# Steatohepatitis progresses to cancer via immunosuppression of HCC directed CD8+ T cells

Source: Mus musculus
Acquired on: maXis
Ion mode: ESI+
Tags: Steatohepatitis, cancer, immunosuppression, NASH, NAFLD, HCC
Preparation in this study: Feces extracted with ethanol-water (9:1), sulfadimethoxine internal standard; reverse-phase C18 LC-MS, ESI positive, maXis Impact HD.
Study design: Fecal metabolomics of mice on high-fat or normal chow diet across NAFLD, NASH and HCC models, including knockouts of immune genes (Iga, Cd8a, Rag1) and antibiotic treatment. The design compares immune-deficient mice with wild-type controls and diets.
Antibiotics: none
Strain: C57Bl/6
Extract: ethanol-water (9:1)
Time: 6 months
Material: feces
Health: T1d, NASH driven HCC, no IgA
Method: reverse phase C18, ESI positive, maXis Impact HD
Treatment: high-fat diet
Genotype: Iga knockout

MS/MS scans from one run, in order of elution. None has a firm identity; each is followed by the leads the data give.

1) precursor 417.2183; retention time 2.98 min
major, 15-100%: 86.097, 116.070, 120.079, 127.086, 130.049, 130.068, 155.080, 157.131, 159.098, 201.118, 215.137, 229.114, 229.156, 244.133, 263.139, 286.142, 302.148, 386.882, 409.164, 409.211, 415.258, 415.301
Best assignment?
Small ions: 130.049 C5H8NO3+, 116.070 C5H10NO2+, 86.097 C5H12N+. No confident formula. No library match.

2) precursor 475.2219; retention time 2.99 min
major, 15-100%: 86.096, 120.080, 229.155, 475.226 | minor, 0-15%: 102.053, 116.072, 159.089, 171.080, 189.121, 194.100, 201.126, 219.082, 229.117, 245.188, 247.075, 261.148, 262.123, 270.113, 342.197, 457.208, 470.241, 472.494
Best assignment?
C20H35N4O7S+; most likely C20H34N4O7S as [M+H]+. No structure assigned. A better scan would help confirm this. Confidence 0.87.
Annotated peaks: 86.096 C5H12N+ | 120.080 C8H10N+ | 171.080 C12H11O+ | 194.100 C11H16NS+ | 201.126 C14H17O+ | 219.082 C16H11O+ | 229.155 C11H21N2O3+ | 261.148 C16H21O3+ | 475.226 C20H35N4O7S+ (precursor)

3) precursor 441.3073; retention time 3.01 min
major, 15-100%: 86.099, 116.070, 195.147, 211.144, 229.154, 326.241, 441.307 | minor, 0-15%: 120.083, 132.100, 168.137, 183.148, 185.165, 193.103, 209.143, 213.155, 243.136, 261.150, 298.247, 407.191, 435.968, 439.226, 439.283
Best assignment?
Ion formula probably C22H41N4O5+.

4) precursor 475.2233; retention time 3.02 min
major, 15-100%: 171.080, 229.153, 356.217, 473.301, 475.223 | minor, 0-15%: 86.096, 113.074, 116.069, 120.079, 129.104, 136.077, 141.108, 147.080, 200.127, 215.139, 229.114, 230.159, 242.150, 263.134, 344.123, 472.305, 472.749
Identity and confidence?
Ion formula probably C20H35N4O7S+. A better scan would help confirm this.

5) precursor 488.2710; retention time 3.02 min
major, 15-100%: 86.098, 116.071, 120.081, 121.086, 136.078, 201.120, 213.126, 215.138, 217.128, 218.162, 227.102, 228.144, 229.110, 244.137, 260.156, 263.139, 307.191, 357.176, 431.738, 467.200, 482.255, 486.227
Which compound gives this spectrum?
Small ions: 121.086 C5H13O3+, 120.081 C8H10N+, 116.071 C5H10NO2+. No confident formula. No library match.

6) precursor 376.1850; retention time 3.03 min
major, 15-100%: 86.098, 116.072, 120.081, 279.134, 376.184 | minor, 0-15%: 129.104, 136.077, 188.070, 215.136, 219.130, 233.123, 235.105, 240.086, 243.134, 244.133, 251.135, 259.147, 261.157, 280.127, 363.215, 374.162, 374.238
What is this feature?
Small ions: 120.081 C8H10N+, 116.072 C5H10NO2+. No confident formula. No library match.

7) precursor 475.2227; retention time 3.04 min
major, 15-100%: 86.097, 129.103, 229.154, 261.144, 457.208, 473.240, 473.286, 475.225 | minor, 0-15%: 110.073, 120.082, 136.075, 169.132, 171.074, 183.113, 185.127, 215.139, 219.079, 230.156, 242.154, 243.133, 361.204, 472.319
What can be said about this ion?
C20H35N4O7S+; most likely C20H34N4O7S as [M+H]+. No structure assigned. A better scan would help confirm this. Confidence 0.85.
Annotated peaks: 86.097 C5H12N+ | 129.103 C6H13N2O+ | 183.113 C9H15N2O2+ | 215.139 C10H19N2O3+ | 229.154 C11H21N2O3+ | 242.154 C16H20NO+ | 243.133 C11H19N2O4+ | 261.144 C11H21N2O5+ | 475.225 C20H35N4O7S+ (precursor)

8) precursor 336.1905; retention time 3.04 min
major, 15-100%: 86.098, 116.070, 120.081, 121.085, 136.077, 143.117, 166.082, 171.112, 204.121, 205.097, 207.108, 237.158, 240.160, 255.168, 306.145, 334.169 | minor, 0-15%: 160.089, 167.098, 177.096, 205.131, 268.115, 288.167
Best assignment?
C17H26N3O4+; most likely C17H25N3O4 as [M+H]+. No structure assigned.

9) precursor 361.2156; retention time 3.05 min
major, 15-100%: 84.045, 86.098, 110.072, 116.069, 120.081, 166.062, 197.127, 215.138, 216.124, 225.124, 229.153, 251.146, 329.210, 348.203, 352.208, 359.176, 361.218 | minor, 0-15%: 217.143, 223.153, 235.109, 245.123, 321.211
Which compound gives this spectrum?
Small ions: 120.081 C8H10N+, 84.045 C4H6NO+. No confident formula. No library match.

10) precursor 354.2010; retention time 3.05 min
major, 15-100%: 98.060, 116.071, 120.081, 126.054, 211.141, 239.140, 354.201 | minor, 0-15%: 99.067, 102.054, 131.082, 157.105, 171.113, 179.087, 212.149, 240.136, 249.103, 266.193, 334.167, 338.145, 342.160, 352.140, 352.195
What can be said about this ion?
C17H28N3O5+; most likely C17H27N3O5 as [M+H]+. No structure assigned. A better scan would help confirm this. Confidence 0.74.
Annotated peaks: 98.060 C5H8NO+ | 116.071 C5H10NO2+ | 120.081 C8H10N+ | 126.054 C6H8NO2+ | 131.082 C5H11N2O2+ | 171.113 C8H15N2O2+ (loss of C9H13NO3) | 239.140 C12H19N2O3+ (loss of C5H9NO2) | 240.136 C13H20O4+• | 354.201 C17H28N3O5+ (precursor)

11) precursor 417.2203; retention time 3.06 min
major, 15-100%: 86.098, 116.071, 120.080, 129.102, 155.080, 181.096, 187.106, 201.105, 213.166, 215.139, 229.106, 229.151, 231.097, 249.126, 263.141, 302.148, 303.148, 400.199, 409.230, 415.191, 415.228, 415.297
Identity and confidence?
Small ions: 120.080 C8H10N+, 116.071 C5H10NO2+. No confident formula. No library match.

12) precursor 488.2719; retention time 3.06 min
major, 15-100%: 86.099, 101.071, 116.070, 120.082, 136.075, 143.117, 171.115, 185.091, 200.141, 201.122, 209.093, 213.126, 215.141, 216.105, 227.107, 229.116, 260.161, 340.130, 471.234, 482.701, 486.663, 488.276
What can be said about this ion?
Small ions: 116.070 C5H10NO2+, 101.071 C4H9N2O+. No confident formula. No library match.

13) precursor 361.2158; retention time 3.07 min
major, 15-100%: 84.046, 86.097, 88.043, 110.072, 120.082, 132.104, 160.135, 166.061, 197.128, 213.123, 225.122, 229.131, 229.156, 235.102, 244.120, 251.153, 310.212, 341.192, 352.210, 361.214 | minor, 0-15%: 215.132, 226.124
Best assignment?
No confident formula. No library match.

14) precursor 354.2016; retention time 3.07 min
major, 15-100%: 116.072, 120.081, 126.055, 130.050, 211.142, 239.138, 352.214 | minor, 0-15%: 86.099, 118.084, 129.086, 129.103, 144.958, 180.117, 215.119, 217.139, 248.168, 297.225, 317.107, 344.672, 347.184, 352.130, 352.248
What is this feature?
Ion formula probably C17H28N3O5+.

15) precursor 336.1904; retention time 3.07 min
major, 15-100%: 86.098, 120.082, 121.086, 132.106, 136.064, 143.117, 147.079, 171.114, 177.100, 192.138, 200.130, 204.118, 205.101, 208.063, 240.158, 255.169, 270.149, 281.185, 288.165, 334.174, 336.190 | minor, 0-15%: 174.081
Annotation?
The ion is C17H26N3O4+. A better scan would help confirm this.

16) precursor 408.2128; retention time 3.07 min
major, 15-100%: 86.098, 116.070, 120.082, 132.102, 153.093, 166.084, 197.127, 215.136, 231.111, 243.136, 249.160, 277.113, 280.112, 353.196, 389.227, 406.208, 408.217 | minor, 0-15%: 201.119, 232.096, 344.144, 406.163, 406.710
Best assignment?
Small ions: 132.102 C6H14NO2+, 120.082 C8H10N+, 116.070 C5H10NO2+. No confident formula. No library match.

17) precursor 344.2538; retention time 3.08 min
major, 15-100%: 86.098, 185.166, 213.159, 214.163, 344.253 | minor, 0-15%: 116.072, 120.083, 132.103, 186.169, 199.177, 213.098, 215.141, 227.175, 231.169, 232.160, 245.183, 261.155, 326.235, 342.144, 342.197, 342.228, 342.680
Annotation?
C17H34N3O4+; most likely C17H33N3O4 as [M+H]+. No structure assigned. A better scan would help confirm this. Confidence 0.72.
Ranked candidates for C17H33N3O4 [M+H]+: Ile-Val-Ile, CCC(C)C(N)C(=O)NC(C(=O)NC(C(=O)O)C(C)CC)C(C)C 0.15 | Leu-Val-Ile, CCC(C)C(NC(=O)C(NC(=O)C(N)CC(C)C)C(C)C)C(=O)O 0.06 | Leu-Val-Leu, CC(C)CC(N)C(=O)NC(C(=O)NC(CC(C)C)C(=O)O)C(C)C 0.04 | Val-Ile-Ile, CCC(C)C(NC(=O)C(NC(=O)C(N)C(C)C)C(C)CC)C(=O)O 0.04 | Ile-Val-Leu, CCC(C)C(N)C(=O)NC(C(=O)NC(CC(C)C)C(=O)O)C(C)C 0.04 | none of these 0.67
Annotated peaks: 132.103 C6H14NO2+ | 185.166 C10H21N2O+ (loss of C7H13NO3) | 213.159 C11H21N2O2+ (loss of C6H13NO2) | 227.175 C12H23N2O2+ (loss of C5H11NO2) | 344.253 C17H34N3O4+ (precursor)

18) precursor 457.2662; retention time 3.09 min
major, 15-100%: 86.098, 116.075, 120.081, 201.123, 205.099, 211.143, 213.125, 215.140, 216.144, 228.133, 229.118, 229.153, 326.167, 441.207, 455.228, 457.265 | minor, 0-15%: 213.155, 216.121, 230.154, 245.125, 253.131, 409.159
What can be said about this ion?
Ion formula probably C21H37N4O7+. A better scan would help confirm this. Confidence 0.72.
Annotated peaks: 120.081 C8H10N+ | 201.123 C9H17N2O3+ | 211.143 C11H19N2O2+ | 213.125 C13H15N3+• | 215.140 C10H19N2O3+ | 228.133 C10H18N3O3+ | 229.118 C10H17N2O4+ | 229.153 C11H21N2O3+ | 245.125 C9H17N4O4+ | 253.131 C13H19NO4+• | 457.265 C21H37N4O7+ (precursor)

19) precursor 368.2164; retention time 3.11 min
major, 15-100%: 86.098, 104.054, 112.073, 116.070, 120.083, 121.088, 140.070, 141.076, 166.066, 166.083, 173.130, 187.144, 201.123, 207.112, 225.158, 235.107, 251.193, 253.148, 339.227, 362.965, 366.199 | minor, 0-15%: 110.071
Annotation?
Ion formula probably C18H30N3O5+. A better scan would help confirm this.

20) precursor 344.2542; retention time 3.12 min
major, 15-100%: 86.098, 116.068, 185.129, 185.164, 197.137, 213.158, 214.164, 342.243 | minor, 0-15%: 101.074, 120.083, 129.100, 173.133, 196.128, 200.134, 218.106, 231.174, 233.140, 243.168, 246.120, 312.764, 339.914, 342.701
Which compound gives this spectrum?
The ion is C17H34N3O4+. A better scan would help confirm this.

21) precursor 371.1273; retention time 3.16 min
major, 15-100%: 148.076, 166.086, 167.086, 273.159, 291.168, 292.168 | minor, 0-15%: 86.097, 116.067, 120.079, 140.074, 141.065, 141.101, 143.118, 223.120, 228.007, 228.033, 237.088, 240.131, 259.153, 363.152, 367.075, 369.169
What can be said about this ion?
Small ions: 143.118 C7H15N2O+, 141.065 C6H9N2O2+. No confident formula. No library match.

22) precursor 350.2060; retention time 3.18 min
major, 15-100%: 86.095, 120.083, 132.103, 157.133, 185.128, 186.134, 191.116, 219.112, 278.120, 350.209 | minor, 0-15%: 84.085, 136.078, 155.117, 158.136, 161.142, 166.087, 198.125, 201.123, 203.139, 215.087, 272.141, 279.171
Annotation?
Ion formula probably C18H28N3O4+.
